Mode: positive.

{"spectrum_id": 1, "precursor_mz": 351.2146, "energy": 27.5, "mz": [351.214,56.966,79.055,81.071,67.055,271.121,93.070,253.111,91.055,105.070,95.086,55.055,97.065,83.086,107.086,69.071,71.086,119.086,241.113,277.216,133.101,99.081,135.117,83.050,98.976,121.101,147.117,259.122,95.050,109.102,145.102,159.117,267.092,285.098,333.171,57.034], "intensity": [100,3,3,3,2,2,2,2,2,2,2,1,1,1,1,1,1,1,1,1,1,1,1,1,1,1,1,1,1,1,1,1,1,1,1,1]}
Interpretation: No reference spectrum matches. Formula: undetermined. Mass differences fit C2H2O3 to 277.216. By mass alone: 159.117 C12H15+, 147.117 C11H15+, 145.102 C11H13+, 135.117 C10H15+, 133.101 C10H13+, 121.101 C9H13+, 119.086 C9H11+, 109.102 C8H13+, 107.086 C8H11+, 105.070 C8H9+, 99.081 C6H11O+, 97.065 C6H9O+, 95.086 C7H11+, 95.050 C6H7O+, 93.070 C7H9+, 91.055 C7H7+, 83.086 C6H11+, 83.050 C5H7O+, 69.071 C5H9+, 57.034 C3H5O+. Possible markers: 91.055 (benzyl or tropylium).

{"spectrum_id": 2, "precursor_mz": 349.2374, "energy": 27.5, "mz": [79.055,107.086,349.238,145.101,105.070,275.201,257.190,91.055,67.055,81.071,93.070,69.071,119.086,55.055,133.101,147.117,131.086,95.086,149.096,159.117,107.050,57.034,109.102,117.070,125.096,239.179,189.112,83.086,121.101,97.065,171.117,97.102,55.019,95.050,143.086,173.133], "intensity": [100,97,94,85,77,77,64,61,56,53,50,39,39,39,38,37,34,32,32,27,25,22,22,20,17,17,16,16,15,15,15,15,14,12,12,11], "ion": ["C6H7+","C8H11+","C21H33O4+ (precursor)","C11H13+","C8H9+","C18H27O2+ (loss of C3H6O2)","C18H25O+ (loss of C3H8O3)","C7H7+","C5H7+","C6H9+","C7H9+","C5H9+","C9H11+","C4H7+","C10H13+","C11H15+","C10H11+","C7H11+","C10H13O+","C12H15+","C7H7O+","C3H5O+","C8H13+","C9H9+","C8H13O+","C18H23+","C9H17O4+","C6H11+","C9H13+","C6H9O+","C13H15+","C7H13+","C3H3O+","C6H7O+","C11H11+","C13H17+"]}
Interpretation: Tentatively the lipid MG 18:4;O (C21H34O5, [M+H-H2O]+). (p = 0.57).

{"spectrum_id": 3, "precursor_mz": 349.1987, "energy": 27.5, "mz": [349.199,79.055,280.128,105.071,67.055,275.201,81.071,107.086,145.101,93.070,91.055,119.086,133.101,261.146,159.117,69.071,95.086,257.190,131.086,147.117,55.019,55.055,97.065,109.101,117.070,121.102,239.177], "intensity": [100,2,2,2,2,2,2,2,2,1,1,1,1,1,1,1,1,1,1,1,1,1,1,1,1,1,1], "ion": ["C18H30NaO5+ (precursor)","C6H7+","","C8H9+","C5H7+","C18H27O2+ (loss of H3NaO3)","C6H9+","C8H11+","C11H13+","C7H9+","C7H7+","C9H11+","C10H13+","C14H22NaO3+ (loss of C4H8O2)","C12H15+","C5H9+","C7H11+","C18H25O+ (loss of H5NaO4)","C10H11+","C11H15+","C3H3O+","C4H7+","C6H9O+","C8H13+","C9H9+","C9H13+",""]}
Interpretation: C18H30NaO5+; most likely C18H30O5 as [M+Na]+. No structure assigned. (p = 0.79).

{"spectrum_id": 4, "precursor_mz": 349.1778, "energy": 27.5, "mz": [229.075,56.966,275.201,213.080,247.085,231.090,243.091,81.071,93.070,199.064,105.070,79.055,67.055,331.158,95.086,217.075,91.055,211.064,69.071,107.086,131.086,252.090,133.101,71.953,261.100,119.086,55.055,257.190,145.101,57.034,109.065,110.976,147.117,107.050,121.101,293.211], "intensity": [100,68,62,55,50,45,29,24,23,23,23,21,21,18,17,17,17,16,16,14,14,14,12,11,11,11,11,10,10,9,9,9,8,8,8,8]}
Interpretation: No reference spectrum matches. Formula: undetermined. By mass alone: 147.117 C11H15+, 133.101 C10H13+, 131.086 C10H11+, 121.101 C9H13+, 119.086 C9H11+, 109.065 C7H9O+, 107.086 C8H11+, 107.050 C7H7O+, 105.070 C8H9+, 95.086 C7H11+, 93.070 C7H9+, 91.055 C7H7+, 81.071 C6H9+, 79.055 C6H7+. Possible markers: 91.055 (benzyl or tropylium).

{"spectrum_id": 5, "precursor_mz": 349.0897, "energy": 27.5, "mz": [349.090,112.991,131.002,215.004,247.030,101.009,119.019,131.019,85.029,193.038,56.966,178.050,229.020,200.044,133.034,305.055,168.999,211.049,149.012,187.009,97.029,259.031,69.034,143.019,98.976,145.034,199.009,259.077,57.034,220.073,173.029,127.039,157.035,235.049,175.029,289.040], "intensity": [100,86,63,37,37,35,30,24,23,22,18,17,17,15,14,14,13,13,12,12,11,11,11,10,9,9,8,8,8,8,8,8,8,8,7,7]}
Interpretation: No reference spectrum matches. Formula: undetermined. By mass alone: 127.039 C6H7O3+, 97.029 C5H5O2+, 85.029 C4H5O2+.

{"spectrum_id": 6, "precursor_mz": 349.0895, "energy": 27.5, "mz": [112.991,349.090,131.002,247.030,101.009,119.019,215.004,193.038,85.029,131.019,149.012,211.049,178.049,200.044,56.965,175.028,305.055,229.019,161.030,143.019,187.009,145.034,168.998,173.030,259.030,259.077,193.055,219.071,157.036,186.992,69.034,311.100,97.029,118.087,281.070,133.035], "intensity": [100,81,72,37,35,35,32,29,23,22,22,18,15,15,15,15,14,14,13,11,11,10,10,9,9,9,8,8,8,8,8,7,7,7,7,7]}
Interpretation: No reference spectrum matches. Formula: undetermined. By mass alone: 118.087 C5H12NO2+, 97.029 C5H5O2+, 85.029 C4H5O2+.

{"spectrum_id": 7, "precursor_mz": 348.0703, "energy": 27.5, "mz": [136.062,348.070,85.029,86.097,97.029,128.107,69.034,112.991,164.995,84.045,131.002,98.985,106.050,215.139,98.976,312.104,121.029,127.039,186.149,56.966,84.081,119.036,143.019,149.012,219.072,288.129,60.045,197.128], "intensity": [100,10,9,5,4,3,3,3,3,2,2,2,2,2,1,1,1,1,1,1,1,1,1,1,1,1,1,1], "ion": ["C5H6N5+ protonated adenine","C10H15N5O7P+ (precursor)","C4H5O2+","C5H12N+","C5H5O2+","","","","","","","","","","","","","","","","","","","","","","",""]}
Interpretation: Likely adenosine 5'-monophosphate, Nc1ncnc2c1ncn2C1OC(COP(=O)(O)O)C(O)C1O (C10H14N5O7P, [M+H]+). Class: Purine nucleotides. (p = 0.76).
Chance of each structure for C10H14N5O7P [M+H]+: 76% adenosine 5'-monophosphate, Nc1ncnc2c1ncn2C1OC(COP(=O)(O)O)C(O)C1O | 5% 2'-Adenylic acid, Nc1ncnc2c1ncn2C1OC(CO)C(O)C1OP(=O)(O)O | 4% 3'-AMP, Nc1ncnc2c1ncn2C1OC(CO)C(OP(=O)(O)O)C1O | 3% 7-(5-O-phosphono-ribofuranosyl)-7H-purin-2-amine, N=c1nc2ncn(C3OC(COP(=O)(O)O)C(O)C3O)c2c[nH]1 | 12% something else

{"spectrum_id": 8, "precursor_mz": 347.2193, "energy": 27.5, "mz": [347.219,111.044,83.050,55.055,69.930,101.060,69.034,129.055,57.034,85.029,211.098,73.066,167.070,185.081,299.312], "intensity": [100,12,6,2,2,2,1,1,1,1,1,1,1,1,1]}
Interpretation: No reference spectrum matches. Tentative formulas, best first: C19H32NaO4+ 0.41. By mass alone: 129.055 C6H9O3+, 111.044 C6H7O2+, 101.060 C5H9O2+, 85.029 C4H5O2+, 83.050 C5H7O+, 73.066 C4H9O+, 69.034 C4H5O+.

{"spectrum_id": 9, "precursor_mz": 347.1833, "energy": 27.5, "mz": [347.183,111.045,83.050,56.966,91.055,67.055,93.070,55.055,98.976,329.174,79.055,81.071,95.086,101.061,107.086,57.034,83.086,95.050,97.065,69.071,105.070,109.102,81.034,69.034,85.029,119.086,135.081,131.085,143.085,157.102,117.070,121.101,129.055,131.002,145.101,211.096], "intensity": [100,6,5,2,2,2,2,2,2,2,2,1,1,1,1,1,1,1,1,1,1,1,1,1,1,1,1,1,1,1,1,1,1,1,1,1], "ion": ["C18H28NaO5+ (precursor)","C6H7O2+","C5H7O+","","C7H7+","C5H7+","C7H9+","C4H7+","","C18H26NaO4+ (loss of H2O)","C6H7+","C6H9+","C7H11+","C5H9O2+","C8H11+","C3H5O+","C6H11+","C6H7O+","C6H9O+","C5H9+","C8H9+","C8H13+","C5H5O+","C4H5O+","C4H5O2+","C9H11+","C9H11O+","C10H11+","C11H11+","C12H13+","C9H9+","C9H13+","C6H9O3+","","C11H13+","C11H15O4+"]}
Interpretation: Ion formula probably C18H28NaO5+. (p = 0.57).

{"spectrum_id": 10, "precursor_mz": 347.1830, "energy": 27.5, "mz": [347.183,195.100,329.175,111.045,56.966,83.050,55.055,91.055,67.055,107.086,93.070,119.086,105.071,329.141,81.071,133.101,95.086,131.086,79.055,187.073,157.101,57.034,95.050,85.029,151.076,97.065,109.101,117.070,253.111,121.101,123.081,229.076,145.102,69.071,185.132,125.060], "intensity": [100,22,19,15,13,12,7,7,7,6,6,6,5,5,5,5,5,5,5,5,4,4,4,3,3,3,3,3,3,3,3,3,3,2,2,2], "ion": ["C18H28NaO5+ (precursor)","C9H16NaO3+","","C6H7O2+","","C5H7O+","C4H7+","C7H7+","C5H7+","C8H11+","C7H9+","C9H11+","C8H9+","","C6H9+","C10H13+","C7H11+","C10H11+","C6H7+","C10H12NaO2+","C12H13+","C3H5O+","C6H7O+","C4H5O2+","C9H11O2+","C6H9O+","C8H13+","C9H9+","","C9H13+","C8H11O+","","C11H13+","C5H9+","","C7H9O2+"]}
Interpretation: Ion formula probably C18H28NaO5+. (p = 0.83).

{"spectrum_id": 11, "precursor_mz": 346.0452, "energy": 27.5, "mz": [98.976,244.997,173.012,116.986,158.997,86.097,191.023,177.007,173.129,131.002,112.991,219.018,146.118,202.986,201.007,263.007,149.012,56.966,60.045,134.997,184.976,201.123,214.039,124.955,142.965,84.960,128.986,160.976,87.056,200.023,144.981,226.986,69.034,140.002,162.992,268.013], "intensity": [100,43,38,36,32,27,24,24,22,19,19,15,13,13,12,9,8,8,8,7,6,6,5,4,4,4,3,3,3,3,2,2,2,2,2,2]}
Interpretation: Likely calcium adduct ion: CaC11H16NO9+. (p = 0.60).

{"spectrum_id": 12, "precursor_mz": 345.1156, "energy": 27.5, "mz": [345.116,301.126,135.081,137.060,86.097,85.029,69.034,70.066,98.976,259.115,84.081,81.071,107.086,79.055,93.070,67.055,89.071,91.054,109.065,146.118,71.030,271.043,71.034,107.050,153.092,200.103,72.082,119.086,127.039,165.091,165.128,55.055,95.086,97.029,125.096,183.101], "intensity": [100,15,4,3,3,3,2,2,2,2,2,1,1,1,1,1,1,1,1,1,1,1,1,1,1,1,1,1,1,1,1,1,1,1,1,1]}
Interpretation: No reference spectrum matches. Tentative formulas, best first: C11H17N6O7+ 0.15. Mass differences fit CO2 to 301.126, C3H2O3 to 259.115. By mass alone: 165.128 C11H17O+, 135.081 C9H11O+, 127.039 C6H7O3+, 125.096 C8H13O+, 119.086 C9H11+, 109.065 C7H9O+, 107.086 C8H11+, 107.050 C7H7O+, 97.029 C5H5O2+, 95.086 C7H11+, 93.070 C7H9+, 91.054 C7H7+, 89.071 C3H9N2O+, 86.097 C5H12N+, 85.029 C4H5O2+, 84.081 C5H10N+, 81.071 C6H9+, 79.055 C6H7+, 72.082 C4H10N+, 70.066 C4H8N+, 69.034 C4H5O+. Possible markers: 86.097 (leucine or isoleucine immonium).

{"spectrum_id": 13, "precursor_mz": 343.1755, "energy": 27.5, "mz": [163.112,85.029,181.122,121.102,145.101,95.050,69.034,125.060,97.029,107.086,135.117,93.070,145.050,81.071,127.039,105.070,81.034,86.097,79.055,95.086,197.129,91.055,70.066,83.050,61.029,326.110,123.081,165.127,109.029,67.055,119.086,121.065,109.065,97.065,57.034,109.102], "intensity": [100,40,38,25,22,21,20,15,14,13,12,11,11,10,10,9,9,8,8,7,6,6,6,6,5,5,5,5,5,5,5,5,4,4,4,4], "ion": ["C11H15O+","C4H5O2+","C11H17O2+","C9H13+","C11H13+","C6H7O+","C4H5O+","C7H9O2+","C5H5O2+","C8H11+","C10H15+","C7H9+","C6H9O4+","C6H9+","C6H7O3+","C8H9+","C5H5O+","","C6H7+","C7H11+","","C7H7+","","C5H7O+","C2H5O2+","","C8H11O+","C11H17O+","C6H5O2+","C5H7+","C9H11+","C8H9O+","C7H9O+","","",""]}
Interpretation: C17H27O7+; most likely C17H26O7 as [M+H]+. No structure assigned. (p = 0.75).
Chance of each structure for C17H26O7 [M+H]+: 13% Jasmolone glucoside, CCC=CCC1=C(C)C(OC2OC(CO)C(O)C(O)C2O)CC1=O | 87% something else

{"spectrum_id": 14, "precursor_mz": 342.2277, "energy": 27.5, "mz": [159.081,55.055,67.055,79.055,69.071,97.102,189.112,125.096,95.050,289.180,221.117,81.071,121.029,91.055,83.086,147.117,105.070,97.066,119.086,107.086,93.071,121.065,107.050,81.034,109.065,135.081,69.907,247.133,57.034,239.128,193.123,271.169,95.013,55.019,237.149,109.029], "intensity": [100,67,59,56,51,50,48,46,46,44,43,43,38,38,36,31,31,29,28,27,26,26,23,23,22,21,21,19,18,18,18,18,17,16,16,15], "ion": ["C11H11O+","C4H7+","C5H7+","C6H7+","C5H9+","C7H13+","C9H17O4+","C8H13O+","C6H7O+","C18H25O3+ (loss of 2 H2O + NH3)","","C6H9+","C7H5O2+","C7H7+","C6H11+","C11H15+","C8H9+","C6H9O+","C9H11+","C8H11+","C7H9+","C8H9O+","C7H7O+","C5H5O+","C7H9O+","C9H11O+","","C15H19O3+ (loss of C3H13NO2)","C3H5O+","C13H19O4+","C12H17O2+","C18H23O2+ (loss of H9NO3)","C5H3O2+","C3H3O+","C14H21O3+","C6H5O2+"]}
Interpretation: C18H32NO5+; most likely C18H28O5 as [M+NH4]+. No structure assigned. (p = 0.88).

{"spectrum_id": 15, "precursor_mz": 341.1960, "energy": 27.5, "mz": [181.123,83.050,69.034,121.102,85.029,139.112,209.154,93.071,97.029,87.045,169.123,83.086,115.039,137.060,57.034,111.081,341.196,149.096,107.086,123.081,55.055,55.019,133.050,81.071,105.070,95.086,151.112,167.107,167.143,91.054,61.029,97.065,125.097,233.153,91.040,251.087], "intensity": [100,94,88,67,56,54,44,42,42,41,33,32,31,31,27,26,22,21,20,20,20,19,18,17,17,16,16,15,15,14,13,13,13,12,12,12], "ion": ["C11H17O2+","C5H7O+","C4H5O+","C9H13+","C4H5O2+","C9H15O+","C13H21O2+","C7H9+","C5H5O2+","C4H7O2+","C10H17O2+","C6H11+","C5H7O3+","C8H9O2+","C3H5O+","C7H11O+","C18H29O6+ (precursor)","C10H13O+","C8H11+","C8H11O+","C4H7+","C3H3O+","C5H9O4+","C6H9+","C8H9+","C7H11+","C10H15O+","C10H15O2+","C11H19O+","C7H7+","C2H5O2+","C6H9O+","C8H13O+","C15H21O2+","C3H7O3+",""]}
Interpretation: Ion formula probably C18H29O6+. (p = 0.78).

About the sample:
Species named by the depositors: Calystegia hederacea
Instrument: Q Exactive
Dataset: Reference metabolome of Calystegia hederacea, several tissues, redundant spectra removed
